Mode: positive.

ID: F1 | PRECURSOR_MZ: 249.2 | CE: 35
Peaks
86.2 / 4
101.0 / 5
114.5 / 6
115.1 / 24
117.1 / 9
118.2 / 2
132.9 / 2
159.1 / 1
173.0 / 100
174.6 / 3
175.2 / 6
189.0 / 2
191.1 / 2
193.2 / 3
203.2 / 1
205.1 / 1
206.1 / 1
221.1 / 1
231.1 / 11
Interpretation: Ion formula probably C13H29O4+. This spectrum alone may not be enough to confirm it. It comes off at 563 s.

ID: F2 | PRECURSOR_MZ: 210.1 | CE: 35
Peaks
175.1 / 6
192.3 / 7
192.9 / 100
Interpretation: Ion formula probably C6H12NO7+. This spectrum alone may not be enough to confirm it. It comes off at 592 s.

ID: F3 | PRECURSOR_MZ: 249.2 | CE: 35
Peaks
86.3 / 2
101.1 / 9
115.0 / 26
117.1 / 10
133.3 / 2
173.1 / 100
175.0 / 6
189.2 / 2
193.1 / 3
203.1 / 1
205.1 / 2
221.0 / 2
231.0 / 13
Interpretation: Ion formula probably C13H29O4+. This spectrum alone may not be enough to confirm it. It comes off at 598 s.

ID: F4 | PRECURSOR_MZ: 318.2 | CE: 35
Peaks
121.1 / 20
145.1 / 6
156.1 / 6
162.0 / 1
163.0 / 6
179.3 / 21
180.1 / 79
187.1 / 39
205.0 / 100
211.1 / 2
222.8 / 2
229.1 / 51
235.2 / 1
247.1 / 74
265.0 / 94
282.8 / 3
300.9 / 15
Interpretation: Ion formula probably C14H24NO7+. This spectrum alone may not be enough to confirm it. It comes off at 916 s.

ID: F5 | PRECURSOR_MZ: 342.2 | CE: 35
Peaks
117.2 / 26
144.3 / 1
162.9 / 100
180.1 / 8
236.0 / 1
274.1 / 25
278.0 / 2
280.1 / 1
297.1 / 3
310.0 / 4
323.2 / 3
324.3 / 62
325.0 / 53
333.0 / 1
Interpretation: Ion formula probably C13H28NO9+. This spectrum alone may not be enough to confirm it. It comes off at 977 s.

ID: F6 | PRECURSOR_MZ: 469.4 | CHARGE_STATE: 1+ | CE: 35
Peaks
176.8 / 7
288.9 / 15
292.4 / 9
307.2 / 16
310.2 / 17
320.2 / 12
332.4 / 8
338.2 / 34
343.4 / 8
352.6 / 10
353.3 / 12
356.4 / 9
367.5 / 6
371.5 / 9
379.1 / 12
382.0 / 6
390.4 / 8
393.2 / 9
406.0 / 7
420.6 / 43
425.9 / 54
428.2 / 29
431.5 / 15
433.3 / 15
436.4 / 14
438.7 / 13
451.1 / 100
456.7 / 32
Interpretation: Ion formula probably C27H49O6+. This spectrum alone may not be enough to confirm it. It comes off at 1011 s.

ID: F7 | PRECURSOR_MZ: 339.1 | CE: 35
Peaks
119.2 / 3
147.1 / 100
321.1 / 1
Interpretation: Ion formula probably C16H19O8+. This spectrum alone may not be enough to confirm it. It comes off at 1210 s.

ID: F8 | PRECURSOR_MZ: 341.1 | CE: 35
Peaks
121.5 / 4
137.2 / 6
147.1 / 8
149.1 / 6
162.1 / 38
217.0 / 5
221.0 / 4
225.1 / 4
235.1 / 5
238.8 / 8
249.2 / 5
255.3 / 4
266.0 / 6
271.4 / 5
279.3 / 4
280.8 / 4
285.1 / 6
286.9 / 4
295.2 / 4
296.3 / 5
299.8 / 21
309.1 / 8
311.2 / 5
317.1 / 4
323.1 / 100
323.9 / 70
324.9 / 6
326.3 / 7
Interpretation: Ion formula probably C15H21N2O7+. This spectrum alone may not be enough to confirm it. It comes off at 1226 s.

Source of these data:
Species named by the depositors: Brassica oleracea var. capitata
Acquired on: LTQ-FT (Thermo Fisher Scientific)
Sample metadata: treatment: 0t compost; tissue: leaf; organism: Brassica oleracea var. capitata
Dataset: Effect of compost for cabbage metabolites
